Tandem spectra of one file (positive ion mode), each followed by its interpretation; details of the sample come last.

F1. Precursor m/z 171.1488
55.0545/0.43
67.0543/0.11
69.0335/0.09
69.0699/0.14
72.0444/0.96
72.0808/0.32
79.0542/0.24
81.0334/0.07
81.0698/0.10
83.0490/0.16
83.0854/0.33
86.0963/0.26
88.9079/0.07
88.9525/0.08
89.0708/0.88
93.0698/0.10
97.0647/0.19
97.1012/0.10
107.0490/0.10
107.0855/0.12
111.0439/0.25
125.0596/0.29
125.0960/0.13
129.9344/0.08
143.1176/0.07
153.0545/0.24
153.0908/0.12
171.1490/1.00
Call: C9H19N2O+; most likely C9H18N2O as [M+H]+. No structure assigned. (p = 0.86). Observed at 0.6 min.
Candidates for C9H18N2O [M+H]+, with the chance of each: 26% 3-Cyclohexyl-1,1-dimethylurea, CN(C)C(=O)NC1CCCCC1; 74% other
Peak assignments: 55.0545: C4H7+; 67.0543: C5H7+; 69.0335: C4H5O+; 69.0699: C5H9+; 72.0444: C3H6NO+; 72.0808: C4H10N+; 79.0542: C6H7+; 81.0334: C5H5O+; 81.0698: C6H9+; 83.0490: C5H7O+; 83.0854: C6H11+; 86.0963: C5H12N+; 89.0708: C3H9N2O+; 93.0698: C7H9+; 97.0647: C6H9O+; 97.1012: C7H13+; 107.0855: C8H11+; 125.0960: C8H13O+; 143.1176: C7H15N2O+; 171.1490: C9H19N2O+ (precursor)

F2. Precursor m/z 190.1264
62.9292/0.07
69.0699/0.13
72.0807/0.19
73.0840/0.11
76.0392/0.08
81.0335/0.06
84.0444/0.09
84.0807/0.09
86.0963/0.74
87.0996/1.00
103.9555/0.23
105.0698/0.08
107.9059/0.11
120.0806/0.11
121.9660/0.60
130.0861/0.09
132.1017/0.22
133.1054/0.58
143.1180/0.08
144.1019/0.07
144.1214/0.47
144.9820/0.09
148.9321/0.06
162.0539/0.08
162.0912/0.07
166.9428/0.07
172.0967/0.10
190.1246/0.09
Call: Ion formula C8H17N2O3+; adduct and structure open. What was isolated is the M+1 isotope of that ion. Observed at 0.6 min.

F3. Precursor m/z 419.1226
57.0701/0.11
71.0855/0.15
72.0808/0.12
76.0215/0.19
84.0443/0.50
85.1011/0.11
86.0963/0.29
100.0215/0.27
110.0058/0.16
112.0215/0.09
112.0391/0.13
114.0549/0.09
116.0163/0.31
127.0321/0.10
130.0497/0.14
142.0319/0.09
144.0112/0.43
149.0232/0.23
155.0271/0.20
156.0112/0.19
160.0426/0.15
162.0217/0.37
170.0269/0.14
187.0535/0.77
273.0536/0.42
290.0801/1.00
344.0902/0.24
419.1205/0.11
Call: C15H23N4O8S+; most likely C15H22N4O8S as [M+H]+. No structure assigned. Likely class: Carboxylic acids and derivatives. (p = 0.87). Observed at 0.7 min.
Peak assignments: 57.0701: C4H9+; 71.0855: C5H11+; 72.0808: C4H10N+; 76.0215: C2H6NS+; 84.0443: C4H6NO+; 85.1011: C6H13+; 86.0963: C5H12N+; 100.0215: C4H6NS+; 110.0058: C5H4NS+; 112.0215: C5H6NS+; 112.0391: C5H6NO2+; 114.0549: C5H8NO2+; 116.0163: C4H6NOS+; 127.0321: C5H7N2S+; 130.0497: C5H8NO3+; 142.0319: C6H8NOS+; 144.0112: C5H6NO2S+; 149.0232: C8H5O3+; 155.0271: C6H7N2OS+; 156.0112: C6H6NO2S+; 160.0426: C6H10NO2S+; 162.0217: C5H8NO3S+; 170.0269: C7H8NO2S+; 273.0536: C10H13N2O5S+; 290.0801: C10H16N3O5S+; 344.0902: C13H18N3O6S+; 419.1205: C15H23N4O8S+ (precursor)

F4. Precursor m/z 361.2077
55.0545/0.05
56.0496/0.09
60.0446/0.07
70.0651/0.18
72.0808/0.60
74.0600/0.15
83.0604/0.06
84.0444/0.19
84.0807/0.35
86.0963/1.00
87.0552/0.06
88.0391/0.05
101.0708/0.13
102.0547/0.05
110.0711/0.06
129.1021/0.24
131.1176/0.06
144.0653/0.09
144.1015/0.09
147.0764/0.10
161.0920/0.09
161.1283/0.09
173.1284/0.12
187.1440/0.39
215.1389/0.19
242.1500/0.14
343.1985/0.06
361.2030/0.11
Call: [M+H]+ of C15H28N4O6; a weak lead is Leu-Gln-Thr, CC(C)CC(N)C(=O)NC(CCC(N)=O)C(=O)NC(C(=O)O)C(C)O or something close to it. (p = 0.52). Observed at 0.7 min.
Candidates for C15H28N4O6 [M+H]+, with the chance of each: 33% Leu-Gln-Thr, CC(C)CC(N)C(=O)NC(CCC(N)=O)C(=O)NC(C(=O)O)C(C)O; 5% Leu-Thr-Gln, CC(C)CC(N)C(=O)NC(C(=O)NC(CCC(N)=O)C(=O)O)C(C)O; 5% Ile-Gln-Thr, CCC(C)C(N)C(=O)NC(CCC(N)=O)C(=O)NC(C(=O)O)C(C)O; 57% other
Peak assignments: 55.0545: C4H7+; 56.0496: C3H6N+; 60.0446: C2H6NO+; 70.0651: C4H8N+; 72.0808: C4H10N+; 74.0600: C3H8NO+; 83.0604: C4H7N2+; 84.0444: C4H6NO+; 84.0807: C5H10N+; 86.0963: C5H12N+; 87.0552: C3H7N2O+; 88.0391: C3H6NO2+; 101.0708: C4H9N2O+; 102.0547: C4H8NO2+; 110.0711: C5H8N3+; 129.1021: C6H13N2O+; 131.1176: C6H15N2O+; 144.0653: C6H10NO3+; 144.1015: C7H14NO2+; 147.0764: C5H11N2O3+; 161.0920: C6H13N2O3+; 161.1283: C7H17N2O2+; 173.1284: C8H17N2O2+; 187.1440: C9H19N2O2+; 215.1389: C10H19N2O3+; 242.1500: C11H20N3O3+; 343.1985: C15H27N4O5+

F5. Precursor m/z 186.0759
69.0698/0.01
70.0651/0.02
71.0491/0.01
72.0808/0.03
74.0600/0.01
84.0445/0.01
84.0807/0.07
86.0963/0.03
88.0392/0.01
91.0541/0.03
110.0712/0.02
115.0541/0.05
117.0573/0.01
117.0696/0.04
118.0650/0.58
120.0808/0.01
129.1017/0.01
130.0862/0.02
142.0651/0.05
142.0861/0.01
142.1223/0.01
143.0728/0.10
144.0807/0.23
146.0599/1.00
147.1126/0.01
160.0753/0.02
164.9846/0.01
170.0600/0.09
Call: Ion formula C8H12NO4+; adduct and structure open. This scan alone may not settle the call. Much of the strong signal is not assigned to this ion. Observed at 0.7 min.

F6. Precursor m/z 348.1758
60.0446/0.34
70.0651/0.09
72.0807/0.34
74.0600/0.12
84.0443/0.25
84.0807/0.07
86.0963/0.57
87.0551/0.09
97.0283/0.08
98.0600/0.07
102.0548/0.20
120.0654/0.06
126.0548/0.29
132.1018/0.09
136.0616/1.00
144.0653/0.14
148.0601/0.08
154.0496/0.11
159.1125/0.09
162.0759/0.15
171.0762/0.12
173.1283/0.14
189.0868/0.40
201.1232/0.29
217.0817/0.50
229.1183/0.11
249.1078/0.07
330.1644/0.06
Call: Ion formula C14H26N3O7+; adduct and structure open. (p = 1.00). Observed at 0.7 min.
Peak assignments: 60.0446: C2H6NO+; 70.0651: C4H8N+; 72.0807: C4H10N+; 74.0600: C3H8NO+; 84.0443: C4H6NO+; 84.0807: C5H10N+; 86.0963: C5H12N+; 87.0551: C3H7N2O+; 97.0283: C5H5O2+; 98.0600: C5H8NO+; 102.0548: C4H8NO2+; 120.0654: C4H10NO3+; 126.0548: C6H8NO2+; 132.1018: C6H14NO2+; 144.0653: C6H10NO3+; 148.0601: C5H10NO4+; 154.0496: C7H8NO3+; 159.1125: C7H15N2O2+; 162.0759: C6H12NO4+; 171.0762: C7H11N2O3+; 173.1283: C8H17N2O2+; 189.0868: C7H13N2O4+; 201.1232: C9H17N2O3+; 217.0817: C8H13N2O5+; 229.1183: C10H17N2O4+; 249.1078: C9H17N2O6+; 330.1644: C14H24N3O6+

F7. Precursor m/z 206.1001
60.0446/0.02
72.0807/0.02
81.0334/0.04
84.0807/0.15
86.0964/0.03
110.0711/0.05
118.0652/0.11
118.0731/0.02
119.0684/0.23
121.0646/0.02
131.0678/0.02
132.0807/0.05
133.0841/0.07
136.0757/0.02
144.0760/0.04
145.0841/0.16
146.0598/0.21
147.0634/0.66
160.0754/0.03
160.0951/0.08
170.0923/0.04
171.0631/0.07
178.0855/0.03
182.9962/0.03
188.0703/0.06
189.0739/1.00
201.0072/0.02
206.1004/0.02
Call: Reads as magnesium adduct ion (MgC8H17NO2Na+). (p = 0.74). Observed at 0.7 min.

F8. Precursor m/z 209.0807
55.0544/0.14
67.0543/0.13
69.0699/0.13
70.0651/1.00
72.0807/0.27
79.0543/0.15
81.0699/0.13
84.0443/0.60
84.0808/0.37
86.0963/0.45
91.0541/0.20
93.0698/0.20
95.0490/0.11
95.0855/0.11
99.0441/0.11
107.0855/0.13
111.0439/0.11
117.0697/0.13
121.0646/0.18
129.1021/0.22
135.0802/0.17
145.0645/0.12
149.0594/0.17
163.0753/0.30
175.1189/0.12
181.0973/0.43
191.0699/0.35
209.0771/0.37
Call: Losses from the precursor: H2O to 191.0699, CH2O2 to 163.0753, C2H4O2 to 149.0594, C2H2O3 to 135.0802. Small ions: 135.0802 C9H11O+, 129.1021 C6H13N2O+, 121.0646 C8H9O+, 117.0697 C9H9+, 111.0439 C6H7O2+, 107.0855 C8H11+, 99.0441 C5H7O2+, 95.0855 C7H11+, 95.0490 C6H7O+, 93.0698 C7H9+, 91.0541 C7H7+, 84.0443 C4H6NO+, 81.0699 C6H9+, 79.0543 C6H7+, 72.0807 C4H10N+, 70.0651 C4H8N+, 69.0699 C5H9+, 67.0543 C5H7+, 55.0544 C4H7+. Formula: undetermined. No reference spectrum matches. Observed at 0.7 min.

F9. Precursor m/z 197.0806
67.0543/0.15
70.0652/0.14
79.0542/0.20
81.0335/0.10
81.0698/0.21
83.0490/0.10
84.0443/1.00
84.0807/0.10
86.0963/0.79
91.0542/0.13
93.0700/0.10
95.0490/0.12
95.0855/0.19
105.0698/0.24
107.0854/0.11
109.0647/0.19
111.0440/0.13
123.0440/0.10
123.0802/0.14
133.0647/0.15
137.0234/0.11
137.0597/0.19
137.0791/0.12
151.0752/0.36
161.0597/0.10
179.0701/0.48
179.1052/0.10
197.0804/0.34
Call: Losses from the precursor: H2O to 179.0701, CH2O2 to 151.0752, C2H4O2 to 137.0597, CH2O2 + H2O to 133.0647. Small ions: 137.0597 C8H9O2+, 123.0802 C8H11O+, 123.0440 C7H7O2+, 111.0440 C6H7O2+, 109.0647 C7H9O+, 107.0854 C8H11+, 105.0698 C8H9+, 95.0855 C7H11+, 95.0490 C6H7O+, 93.0700 C7H9+, 91.0542 C7H7+, 83.0490 C5H7O+, 81.0698 C6H9+, 81.0335 C5H5O+, 79.0542 C6H7+, 67.0543 C5H7+. Formula: undetermined. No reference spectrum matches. Observed at 0.8 min.

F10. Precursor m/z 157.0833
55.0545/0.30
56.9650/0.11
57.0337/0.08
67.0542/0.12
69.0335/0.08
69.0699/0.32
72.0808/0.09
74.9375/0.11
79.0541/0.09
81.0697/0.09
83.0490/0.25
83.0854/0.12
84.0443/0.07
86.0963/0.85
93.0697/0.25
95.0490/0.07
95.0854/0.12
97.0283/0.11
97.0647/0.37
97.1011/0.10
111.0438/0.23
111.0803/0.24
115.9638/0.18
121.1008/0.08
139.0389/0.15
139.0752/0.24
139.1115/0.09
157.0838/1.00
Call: Small ions: 111.0438 C6H7O2+, 97.0283 C5H5O2+, 84.0443 C4H6NO+, 83.0490 C5H7O+. Formula: undetermined. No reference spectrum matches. Observed at 0.8 min.

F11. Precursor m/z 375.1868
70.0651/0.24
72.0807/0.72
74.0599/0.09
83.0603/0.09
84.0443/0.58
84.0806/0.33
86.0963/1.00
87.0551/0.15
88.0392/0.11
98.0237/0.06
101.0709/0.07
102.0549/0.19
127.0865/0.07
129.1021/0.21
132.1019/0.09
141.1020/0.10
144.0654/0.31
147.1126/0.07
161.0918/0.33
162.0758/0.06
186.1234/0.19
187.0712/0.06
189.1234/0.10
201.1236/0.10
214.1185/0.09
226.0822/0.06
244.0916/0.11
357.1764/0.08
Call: C15H27N4O7+; most likely C15H26N4O7 as [M+H]+. No structure assigned. (p = 0.76). Observed at 0.8 min.
Candidates for C15H26N4O7 [M+H]+, with the chance of each: 7% Gln-Asp-Ile, CCC(C)C(NC(=O)C(CC(=O)O)NC(=O)C(N)CCC(N)=O)C(=O)O; 3% Asn-Glu-Ile, CCC(C)C(NC(=O)C(CCC(=O)O)NC(=O)C(N)CC(N)=O)C(=O)O; 90% other
Peak assignments: 70.0651: C4H8N+; 72.0807: C4H10N+; 74.0599: C3H8NO+; 83.0603: C4H7N2+; 84.0443: C4H6NO+; 84.0806: C5H10N+; 86.0963: C5H12N+; 87.0551: C3H7N2O+; 88.0392: C3H6NO2+; 98.0237: C4H4NO2+; 101.0709: C4H9N2O+; 102.0549: C4H8NO2+; 127.0865: C6H11N2O+; 129.1021: C6H13N2O+; 132.1019: C6H14NO2+; 141.1020: C7H13N2O+; 144.0654: C6H10NO3+; 147.1126: C6H15N2O2+; 161.0918: C6H13N2O3+; 162.0758: C6H12NO4+; 186.1234: C8H16N3O2+; 187.0712: C7H11N2O4+; 189.1234: C8H17N2O3+; 201.1236: C9H17N2O3+; 214.1185: C9H16N3O3+; 226.0822: C9H12N3O4+; 244.0916: C9H14N3O5+; 357.1764: C15H25N4O6+

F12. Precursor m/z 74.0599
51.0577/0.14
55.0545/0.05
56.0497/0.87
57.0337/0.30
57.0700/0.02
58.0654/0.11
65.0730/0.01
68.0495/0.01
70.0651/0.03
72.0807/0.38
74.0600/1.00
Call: C3H8NO+; most likely C3H7NO as [M+H]+. No structure assigned. (p = 0.87). Observed at 0.8 min.
Candidates for C3H7NO [M+H]+, with the chance of each: 51% Aminoacetone, CC(=O)CN; 49% other
Peak assignments: 56.0497: C3H6N+; 57.0337: C3H5O+; 74.0600: C3H8NO+ (precursor)

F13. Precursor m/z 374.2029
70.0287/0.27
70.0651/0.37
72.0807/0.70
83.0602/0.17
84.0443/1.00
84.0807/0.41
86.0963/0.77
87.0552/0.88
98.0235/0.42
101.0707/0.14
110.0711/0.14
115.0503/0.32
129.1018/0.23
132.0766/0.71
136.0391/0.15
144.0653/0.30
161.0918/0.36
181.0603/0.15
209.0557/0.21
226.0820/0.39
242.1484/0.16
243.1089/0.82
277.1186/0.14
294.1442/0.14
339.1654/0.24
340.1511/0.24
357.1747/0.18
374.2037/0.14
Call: [M+H]+ of C15H27N5O6; a weak lead is Asn-Gln-Ile, CCC(C)C(NC(=O)C(CCC(N)=O)NC(=O)C(N)CC(N)=O)C(=O)O or something close to it. Likely class: Polypeptides. (p = 0.51). Observed at 0.8 min.
Candidates for C15H27N5O6 [M+H]+, with the chance of each: 20% Asn-Gln-Ile, CCC(C)C(NC(=O)C(CCC(N)=O)NC(=O)C(N)CC(N)=O)C(=O)O; 11% Asn-Gln-Leu, CC(C)CC(NC(=O)C(CCC(N)=O)NC(=O)C(N)CC(N)=O)C(=O)O; 69% other
Peak assignments: 70.0287: C3H4NO+; 70.0651: C4H8N+; 72.0807: C4H10N+; 83.0602: C4H7N2+; 84.0443: C4H6NO+; 84.0807: C5H10N+; 86.0963: C5H12N+; 87.0552: C3H7N2O+; 98.0235: C4H4NO2+; 101.0707: C4H9N2O+; 110.0711: C5H8N3+; 115.0503: C4H7N2O2+; 129.1018: C6H13N2O+; 132.0766: C4H10N3O2+; 136.0391: C7H6NO2+; 144.0653: C6H10NO3+; 161.0918: C6H13N2O3+; 181.0603: C8H9N2O3+; 226.0820: C9H12N3O4+; 243.1089: C9H15N4O4+; 277.1186: C14H17N2O4+; 294.1442: C14H20N3O4+; 339.1654: C15H23N4O5+; 374.2037: C15H28N5O6+ (precursor)

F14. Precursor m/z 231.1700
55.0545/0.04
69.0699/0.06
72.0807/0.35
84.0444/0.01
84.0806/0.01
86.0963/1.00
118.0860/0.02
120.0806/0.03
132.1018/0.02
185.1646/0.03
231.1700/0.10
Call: [M+H]+ of C11H22N2O3; a weak lead is H-Ile-Val-OH, CCC(C)C(N)C(=O)NC(C(=O)O)C(C)C or something close to it. Likely class: Carboxylic acids and derivatives. (p = 0.52). Observed at 0.9 min.
Candidates for C11H22N2O3 [M+H]+, with the chance of each: 52% H-Ile-Val-OH, CCC(C)C(N)C(=O)NC(C(=O)O)C(C)C; 6% Leucylvaline, CC(C)CC(N)C(=O)NC(C(=O)O)C(C)C; 42% other
Peak assignments: 69.0699: C5H9+; 72.0807: C4H10N+; 86.0963: C5H12N+; 231.1700: C11H23N2O3+ (precursor)

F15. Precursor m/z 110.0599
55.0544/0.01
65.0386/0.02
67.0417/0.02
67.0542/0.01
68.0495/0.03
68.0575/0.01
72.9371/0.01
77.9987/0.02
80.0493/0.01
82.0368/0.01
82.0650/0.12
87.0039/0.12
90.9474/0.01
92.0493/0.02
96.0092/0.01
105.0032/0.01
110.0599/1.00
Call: Tentative composition C6H8NO+. (p = 0.89). Observed at 0.9 min.
Peak assignments: 55.0544: C4H7+; 65.0386: C5H5+; 67.0542: C5H7+; 68.0495: C4H6N+; 80.0493: C5H6N+; 82.0650: C5H8N+; 92.0493: C6H6N+; 110.0599: C6H8NO+ (precursor)

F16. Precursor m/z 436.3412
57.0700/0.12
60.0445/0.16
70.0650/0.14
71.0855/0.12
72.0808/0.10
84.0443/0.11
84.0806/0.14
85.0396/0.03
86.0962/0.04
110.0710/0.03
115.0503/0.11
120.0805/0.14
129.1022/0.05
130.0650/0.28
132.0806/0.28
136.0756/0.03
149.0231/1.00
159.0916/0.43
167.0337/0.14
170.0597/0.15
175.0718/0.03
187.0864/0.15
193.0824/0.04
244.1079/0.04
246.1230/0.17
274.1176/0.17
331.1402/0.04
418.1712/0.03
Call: Tentative composition C26H46NO4+. Likely class: Benzene and substituted derivatives. (p = 0.87). Observed at 0.9 min.
Peak assignments: 57.0700: C4H9+; 71.0855: C5H11+; 149.0231: C8H5O3+; 167.0337: C8H7O4+; 170.0597: C11H8NO+

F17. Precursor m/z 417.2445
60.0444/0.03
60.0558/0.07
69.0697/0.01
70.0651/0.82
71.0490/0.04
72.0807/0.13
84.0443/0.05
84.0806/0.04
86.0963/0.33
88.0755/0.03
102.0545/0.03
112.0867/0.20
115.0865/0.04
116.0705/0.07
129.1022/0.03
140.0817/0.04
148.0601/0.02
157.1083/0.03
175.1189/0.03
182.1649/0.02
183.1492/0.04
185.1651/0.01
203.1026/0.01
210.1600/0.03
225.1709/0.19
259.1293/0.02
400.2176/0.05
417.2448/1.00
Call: [M+H]+ of C17H32N6O6; a weak lead is Arg-Ile-Glu, CCC(C)C(NC(=O)C(N)CCCN=C(N)N)C(=O)NC(CCC(=O)O)C(=O)O or something close to it. (p = 0.51). Observed at 0.9 min.
Candidates for C17H32N6O6 [M+H]+, with the chance of each: 10% Arg-Ile-Glu, CCC(C)C(NC(=O)C(N)CCCN=C(N)N)C(=O)NC(CCC(=O)O)C(=O)O; 90% other
Peak assignments: 70.0651: C4H8N+; 71.0490: C4H7O+; 72.0807: C4H10N+; 84.0443: C4H6NO+; 84.0806: C5H10N+; 86.0963: C5H12N+; 112.0867: C5H10N3+; 115.0865: C5H11N2O+; 116.0705: C5H10NO2+; 140.0817: C6H10N3O+; 175.1189: C6H15N4O2+; 183.1492: C10H19N2O+; 225.1709: C11H21N4O+; 400.2176: C17H30N5O6+; 417.2448: C17H33N6O6+ (precursor)

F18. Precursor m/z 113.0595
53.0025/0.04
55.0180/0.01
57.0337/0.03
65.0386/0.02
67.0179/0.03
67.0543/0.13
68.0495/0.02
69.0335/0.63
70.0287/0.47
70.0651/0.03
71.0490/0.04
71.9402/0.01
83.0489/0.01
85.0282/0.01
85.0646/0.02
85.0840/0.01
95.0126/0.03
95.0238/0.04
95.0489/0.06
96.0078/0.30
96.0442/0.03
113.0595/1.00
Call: Tentative composition C6H9O2+. Possibly formed in the source. Observed at 0.9 min.

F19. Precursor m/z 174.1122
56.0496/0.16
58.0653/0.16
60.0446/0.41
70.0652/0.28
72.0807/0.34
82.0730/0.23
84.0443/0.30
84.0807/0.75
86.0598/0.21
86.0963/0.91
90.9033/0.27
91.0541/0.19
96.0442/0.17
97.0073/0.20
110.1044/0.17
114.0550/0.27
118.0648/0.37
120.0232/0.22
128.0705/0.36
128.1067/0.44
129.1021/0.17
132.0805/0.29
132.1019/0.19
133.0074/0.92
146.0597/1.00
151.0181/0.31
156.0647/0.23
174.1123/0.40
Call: C8H16NO3+; most likely C8H15NO3 as [M+H]+. No structure assigned. Likely class: Carboxylic acids and derivatives. (p = 0.82). Observed at 0.9 min.
Candidates for C8H15NO3 [M+H]+, with the chance of each: 23% N-acetyl-l-leucine, CC(=O)NC(CC(C)C)C(=O)O; 6% N-Acetyl-allo-isoleucine, CCC(C)C(NC(C)=O)C(=O)O; 4% N-acetyl-d-norleucine, CCCCC(NC(C)=O)C(=O)O; 67% other
Peak assignments: 56.0496: C3H6N+; 58.0653: C3H8N+; 60.0446: C2H6NO+; 70.0652: C4H8N+; 72.0807: C4H10N+; 84.0443: C4H6NO+; 84.0807: C5H10N+; 86.0598: C4H8NO+; 86.0963: C5H12N+; 91.0541: C7H7+; 96.0442: C5H6NO+; 114.0550: C5H8NO2+; 128.0705: C6H10NO2+; 128.1067: C7H14NO+; 132.1019: C6H14NO2+; 174.1123: C8H16NO3+ (precursor)

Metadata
Organism or sample type: Mus musculus
Acquired on: Q Exactive
Run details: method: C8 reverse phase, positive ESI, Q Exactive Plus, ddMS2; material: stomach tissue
Title: Mice GIMap Stomach Positive
Repository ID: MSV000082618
